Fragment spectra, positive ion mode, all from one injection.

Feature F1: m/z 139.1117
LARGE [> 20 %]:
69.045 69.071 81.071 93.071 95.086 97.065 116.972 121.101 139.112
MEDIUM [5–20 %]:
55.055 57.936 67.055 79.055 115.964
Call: Composition C9H15O+; not identified further. Confidence 1.00. tR 1461 s.
Peaks:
- 55.055: C4H7+
- 67.055: C5H7+
- 69.071: C5H9+
- 79.055: C6H7+
- 81.071: C6H9+
- 93.071: C7H9+
- 95.086: C7H11+
- 97.065: C6H9O+
- 121.101: C9H13+
- 139.112: C9H15O+ (precursor)

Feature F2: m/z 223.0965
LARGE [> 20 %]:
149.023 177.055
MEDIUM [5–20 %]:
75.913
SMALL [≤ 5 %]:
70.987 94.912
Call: Tentatively Diethyl phthalate, CCOC(=O)c1ccccc1C(=O)OCC (C12H14O4, [M+H]+). Confidence 0.68. tR 1502 s.
Peaks:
- 149.023: C8H5O3+
- 177.055: C10H9O3+
Chance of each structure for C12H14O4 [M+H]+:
- Diethyl phthalate, CCOC(=O)c1ccccc1C(=O)OCC, p=0.68
- Monobutyl phthalate, CCCCOC(=O)c1ccccc1C(=O)O, p=0.06
- other, p=0.26

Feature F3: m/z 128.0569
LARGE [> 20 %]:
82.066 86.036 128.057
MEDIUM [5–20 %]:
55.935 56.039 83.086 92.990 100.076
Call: [M+H]+ of C3H5N5O, probably Ammeline, Nc1nc(N)nc(O)n1. tR 1512 s.

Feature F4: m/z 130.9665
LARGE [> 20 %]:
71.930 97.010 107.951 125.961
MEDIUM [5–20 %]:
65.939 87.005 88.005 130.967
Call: Reads as inorganic or metal-containing ion. Confidence 0.80. tR 1516 s.

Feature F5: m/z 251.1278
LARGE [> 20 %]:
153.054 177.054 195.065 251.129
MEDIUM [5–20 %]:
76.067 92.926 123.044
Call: Neutral losses: C4H8 to 195.065. By mass alone: 123.044 C7H7O2+. No confident formula. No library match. tR 1517 s.

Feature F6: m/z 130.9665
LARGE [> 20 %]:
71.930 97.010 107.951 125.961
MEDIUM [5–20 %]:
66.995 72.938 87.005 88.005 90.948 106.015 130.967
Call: Reads as inorganic or metal-containing ion. Confidence 0.80. tR 1544 s.

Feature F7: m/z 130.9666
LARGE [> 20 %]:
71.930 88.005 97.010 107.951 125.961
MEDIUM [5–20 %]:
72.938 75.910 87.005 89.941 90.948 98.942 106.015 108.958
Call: Reads as inorganic or metal-containing ion. Confidence 0.80. tR 1578 s.

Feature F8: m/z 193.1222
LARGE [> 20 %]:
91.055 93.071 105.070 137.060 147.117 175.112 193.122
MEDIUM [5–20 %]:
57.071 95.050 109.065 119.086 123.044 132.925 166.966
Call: Tentatively Senkyunolide A, CCCCC1OC(=O)C2=C1CCC=C2 or a related isomer (C12H16O2, [M+H]+). Confidence 0.50. tR 1596 s.
Peaks:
- 57.071: C4H9+
- 91.055: C7H7+
- 93.071: C7H9+
- 95.050: C6H7O+
- 105.070: C8H9+
- 109.065: C7H9O+
- 119.086: C9H11+
- 123.044: C7H7O2+
- 137.060: C8H9O2+
- 147.117: C11H15+
- 175.112: C12H15O+
- 193.122: C12H17O2+ (precursor)
Chance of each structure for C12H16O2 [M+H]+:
- Senkyunolide A, CCCCC1OC(=O)C2=C1CCC=C2, p=0.46
- other, p=0.54

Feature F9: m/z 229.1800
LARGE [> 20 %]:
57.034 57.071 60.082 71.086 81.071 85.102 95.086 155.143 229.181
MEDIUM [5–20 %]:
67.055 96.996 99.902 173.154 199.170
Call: Likely the lipid MG 10:0 (C13H26O4, [M+H-H2O]+). Confidence 0.72. tR 1627 s.
Peaks:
- 57.034: C3H5O+
- 57.071: C4H9+
- 67.055: C5H7+
- 71.086: C5H11+
- 81.071: C6H9+
- 85.102: C6H13+
- 95.086: C7H11+
- 155.143: C10H19O+
- 173.154: C10H21O2+
- 199.170: C12H23O2+
- 229.181: C13H25O3+ (precursor)

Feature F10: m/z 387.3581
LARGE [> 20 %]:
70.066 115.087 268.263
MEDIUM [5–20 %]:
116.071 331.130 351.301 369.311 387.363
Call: Tentative composition C22H47N2O3+. tR 1632 s.

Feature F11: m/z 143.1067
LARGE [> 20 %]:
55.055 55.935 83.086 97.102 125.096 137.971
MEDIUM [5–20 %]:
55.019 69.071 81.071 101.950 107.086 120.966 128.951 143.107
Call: Tentative composition C8H15O2+. The call may need more than this one scan. Confidence 0.78. tR 1641 s.
Peaks:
- 55.019: C3H3O+
- 55.055: C4H7+
- 69.071: C5H9+
- 81.071: C6H9+
- 83.086: C6H11+
- 97.102: C7H13+
- 107.086: C8H11+
- 125.096: C8H13O+
- 143.107: C8H15O2+ (precursor)
Chance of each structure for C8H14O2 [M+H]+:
- gamma-Octanolactone, CCCCC1CCC(=O)O1, p=0.37
- CCCC1CCCC(=O)O1, p=0.12
- other, p=0.51

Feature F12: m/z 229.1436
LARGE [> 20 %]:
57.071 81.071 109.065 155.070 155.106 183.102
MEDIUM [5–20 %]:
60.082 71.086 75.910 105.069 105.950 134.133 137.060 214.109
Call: Tentative composition C12H21O4+. The call may need more than this one scan. Confidence 0.84. tR 1642 s.
Peaks:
- 57.071: C4H9+
- 71.086: C5H11+
- 81.071: C6H9+
- 105.069: C8H9+
- 109.065: C7H9O+
- 155.070: C8H11O3+
- 155.106: C9H15O2+
- 183.102: C10H15O3+
Chance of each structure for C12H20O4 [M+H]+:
- diethyl cyclohexane-1,4-dicarboxylate, CCOC(=O)C1CCC(C(=O)OCC)CC1, p=0.05
- Diethyl hexahydrophthalate, CCOC(=O)C1CCCCC1C(=O)OCC, p=0.05
- diethyl cyclohexane-1,3-dicarboxylate, CCOC(=O)C1CCCC(C(=O)OCC)C1, p=0.04
- other, p=0.86

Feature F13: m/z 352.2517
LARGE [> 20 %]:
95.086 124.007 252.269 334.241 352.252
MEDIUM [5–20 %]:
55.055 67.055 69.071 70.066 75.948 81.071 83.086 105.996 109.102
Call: C17H38NO4S+; most likely C17H37NO4S as [M+H]+. No structure assigned. Likely class: Organic sulfonic acids and derivatives. Confidence 0.97. tR 1711 s.
Peaks:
- 55.055: C4H7+
- 67.055: C5H7+
- 69.071: C5H9+
- 70.066: C4H8N+
- 81.071: C6H9+
- 83.086: C6H11+
- 95.086: C7H11+
- 105.996: C2H4NO2S+
- 109.102: C8H13+
- 124.007: C2H6NO3S+
- 252.269: C17H34N+
- 352.252: C17H38NO4S+ (precursor)
Chance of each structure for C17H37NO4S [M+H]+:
- Capnine, CC(C)CCCCCCCCCCCC(O)C(N)CS(=O)(=O)O, p=0.30
- CCCCCCCCCCCCCCC(O)C(N)CS(=O)(=O)O (in silico), p=0.08
- other, p=0.62

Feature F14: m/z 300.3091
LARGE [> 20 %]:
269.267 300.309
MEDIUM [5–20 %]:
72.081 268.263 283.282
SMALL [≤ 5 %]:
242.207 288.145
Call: Composition C18H39N2O+; not identified further. What was isolated is the M+1 isotope of that ion. tR 1712 s.

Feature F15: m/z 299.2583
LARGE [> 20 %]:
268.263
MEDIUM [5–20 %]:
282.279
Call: Tentative composition C18H35O3+. The call may need more than this one scan. Much of the strong signal is not assigned to this ion. tR 1732 s.

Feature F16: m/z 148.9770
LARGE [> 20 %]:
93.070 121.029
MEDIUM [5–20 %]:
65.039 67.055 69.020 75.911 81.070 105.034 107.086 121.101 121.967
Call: Neutral losses: HCN to 121.967. No confident formula. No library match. tR 1735 s.

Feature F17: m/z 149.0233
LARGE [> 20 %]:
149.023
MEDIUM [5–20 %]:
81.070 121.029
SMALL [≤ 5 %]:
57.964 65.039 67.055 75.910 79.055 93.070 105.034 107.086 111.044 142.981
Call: Composition C8H5O3+; not identified further. A better scan would help confirm this. tR 1748 s.

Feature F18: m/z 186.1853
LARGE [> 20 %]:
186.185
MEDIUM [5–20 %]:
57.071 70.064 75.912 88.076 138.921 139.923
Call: C11H24NO+; most likely C11H23NO as [M+H]+. No structure assigned. tR 1760 s.

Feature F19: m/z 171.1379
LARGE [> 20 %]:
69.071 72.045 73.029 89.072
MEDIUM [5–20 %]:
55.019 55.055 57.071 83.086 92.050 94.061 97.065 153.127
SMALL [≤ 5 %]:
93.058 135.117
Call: Likely the lipid FA 10:1 (C10H18O2, [M+H]+). Confidence 0.84. tR 1766 s.
Peaks:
- 55.019: C3H3O+
- 55.055: C4H7+
- 57.071: C4H9+
- 69.071: C5H9+
- 73.029: C3H5O2+
- 83.086: C6H11+
- 97.065: C6H9O+
- 135.117: C10H15+
- 153.127: C10H17O+

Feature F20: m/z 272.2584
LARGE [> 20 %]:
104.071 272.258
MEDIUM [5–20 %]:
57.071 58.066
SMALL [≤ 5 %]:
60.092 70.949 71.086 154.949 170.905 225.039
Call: [M+H]+ of C16H33NO2; probably 2-(Dodecyldimethylammonio)acetate, CCCCCCCCCCCC[N+](C)(C)CC(=O)[O-] or a near isomer. Likely class: Carboxylic acids and derivatives. Confidence 0.81. tR 1772 s.
Peaks:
- 57.071: C4H9+
- 58.066: C3H8N+
- 71.086: C5H11+
- 104.071: C4H10NO2+
- 272.258: C16H34NO2+ (precursor)
Chance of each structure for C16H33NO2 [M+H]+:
- 2-(Dodecyldimethylammonio)acetate, CCCCCCCCCCCC[N+](C)(C)CC(=O)[O-], p=0.81
- other, p=0.19

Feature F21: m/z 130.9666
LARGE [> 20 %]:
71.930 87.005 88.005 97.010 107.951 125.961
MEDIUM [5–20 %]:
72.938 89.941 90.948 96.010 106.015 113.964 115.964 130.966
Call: Probably not a sample metabolite as such: iron adduct ion, FeC2H5NO2+. Confidence 0.97. tR 1773 s.

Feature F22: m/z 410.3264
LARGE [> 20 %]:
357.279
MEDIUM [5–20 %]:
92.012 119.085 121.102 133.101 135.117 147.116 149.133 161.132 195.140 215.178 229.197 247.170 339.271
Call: Composition C24H44NO4+; not identified further. tR 1784 s.

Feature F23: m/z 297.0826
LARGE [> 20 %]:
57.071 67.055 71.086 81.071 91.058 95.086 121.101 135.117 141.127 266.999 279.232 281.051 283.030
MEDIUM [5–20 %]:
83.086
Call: Reads as metal adduct ion. A better scan would help confirm this. Confidence 0.78. tR 1803 s.

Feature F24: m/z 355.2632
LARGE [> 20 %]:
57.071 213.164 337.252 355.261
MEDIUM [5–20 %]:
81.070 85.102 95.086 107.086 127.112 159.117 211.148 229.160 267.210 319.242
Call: By mass alone: 159.117 C12H15+, 107.086 C8H11+, 95.086 C7H11+, 85.102 C6H13+, 81.070 C6H9+. No confident formula. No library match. tR 1807 s.

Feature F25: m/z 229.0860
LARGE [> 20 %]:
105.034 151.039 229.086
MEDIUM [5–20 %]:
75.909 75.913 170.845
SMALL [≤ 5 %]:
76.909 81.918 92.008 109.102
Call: Tentatively oxybenzone, COc1ccc(C(=O)c2ccccc2)c(O)c1 or a related isomer (C14H12O3, [M+H]+). Likely class: Benzene and substituted derivatives. Confidence 0.56. tR 1808 s.
Peaks:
- 105.034: C7H5O+
- 151.039: C8H7O3+
- 229.086: C14H13O3+ (precursor)
Chance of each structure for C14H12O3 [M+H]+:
- oxybenzone, COc1ccc(C(=O)c2ccccc2)c(O)c1, p=0.36
- (2,3-dihydroxy-4-methylphenyl)-phenylmethanone, Cc1ccc(C(=O)c2ccccc2)c(O)c1O, p=0.03
- other, p=0.61

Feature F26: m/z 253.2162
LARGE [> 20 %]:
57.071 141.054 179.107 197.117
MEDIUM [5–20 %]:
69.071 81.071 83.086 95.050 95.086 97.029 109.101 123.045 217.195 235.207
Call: Composition C16H29O2+; not identified further. Much of the strong signal is not assigned to this ion. tR 1809 s.

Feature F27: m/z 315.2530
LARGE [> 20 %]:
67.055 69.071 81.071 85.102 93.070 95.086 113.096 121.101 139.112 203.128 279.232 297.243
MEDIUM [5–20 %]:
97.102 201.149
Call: Composition C18H35O4+; not identified further. Likely class: Fatty Acyls. Confidence 1.00. tR 1812 s.
Peaks:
- 67.055: C5H7+
- 69.071: C5H9+
- 81.071: C6H9+
- 85.102: C6H13+
- 93.070: C7H9+
- 95.086: C7H11+
- 97.102: C7H13+
- 113.096: C7H13O+
- 121.101: C9H13+
- 139.112: C9H15O+
- 201.149: C11H21O3+
- 203.128: C10H19O4+
- 297.243: C18H33O3+

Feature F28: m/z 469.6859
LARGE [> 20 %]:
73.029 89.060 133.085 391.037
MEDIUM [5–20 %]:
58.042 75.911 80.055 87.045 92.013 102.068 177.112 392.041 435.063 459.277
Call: By mass alone: 89.060 C4H9O2+, 87.045 C4H7O2+, 73.029 C3H5O2+. Commonly read as 89.060 (polyethylene glycol unit), though other structures fit. No confident formula. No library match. tR 1830 s.

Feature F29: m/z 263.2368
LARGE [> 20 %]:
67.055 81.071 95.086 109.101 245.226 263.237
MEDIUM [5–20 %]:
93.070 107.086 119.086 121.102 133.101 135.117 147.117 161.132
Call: Composition C18H31O+; not identified further. Likely class: Fatty Acyls. Confidence 1.00. tR 1834 s.
Peaks:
- 67.055: C5H7+
- 81.071: C6H9+
- 93.070: C7H9+
- 95.086: C7H11+
- 107.086: C8H11+
- 109.101: C8H13+
- 119.086: C9H11+
- 121.102: C9H13+
- 133.101: C10H13+
- 135.117: C10H15+
- 147.117: C11H15+
- 161.132: C12H17+
- 245.226: C18H29+
- 263.237: C18H31O+ (precursor)

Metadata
Acquired on: Q Exactive
Method: iterative inclusion list acquisition
Material: sewage sludge
Data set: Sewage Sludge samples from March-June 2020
